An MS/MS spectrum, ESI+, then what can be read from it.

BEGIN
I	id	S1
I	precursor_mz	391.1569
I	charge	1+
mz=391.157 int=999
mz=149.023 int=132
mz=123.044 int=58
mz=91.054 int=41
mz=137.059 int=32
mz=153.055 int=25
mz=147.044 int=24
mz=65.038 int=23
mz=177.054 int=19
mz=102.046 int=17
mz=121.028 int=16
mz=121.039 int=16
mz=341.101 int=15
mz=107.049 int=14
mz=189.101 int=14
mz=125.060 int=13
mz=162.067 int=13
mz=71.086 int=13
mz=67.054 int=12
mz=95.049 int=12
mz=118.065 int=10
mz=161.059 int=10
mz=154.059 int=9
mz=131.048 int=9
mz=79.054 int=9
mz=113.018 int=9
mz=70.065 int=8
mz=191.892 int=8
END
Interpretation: Fragments with one fitting formula: 137.059 C8H9O2+, 123.044 C7H7O2+, 107.049 C7H7O+, 91.054 C7H7+, 65.038 C5H5+. Retention time: 260 s. Energy setting: 60.

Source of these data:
Species: Quercus ilex
MS platform: Thermo Q Exactive Orbitrap
Study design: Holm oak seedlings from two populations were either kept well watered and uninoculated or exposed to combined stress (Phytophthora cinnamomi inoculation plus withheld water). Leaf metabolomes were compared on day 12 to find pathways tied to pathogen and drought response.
Time: day 12
Treatment: control (watered, not inoculated)
Material: leaf
Method: positive mode
Run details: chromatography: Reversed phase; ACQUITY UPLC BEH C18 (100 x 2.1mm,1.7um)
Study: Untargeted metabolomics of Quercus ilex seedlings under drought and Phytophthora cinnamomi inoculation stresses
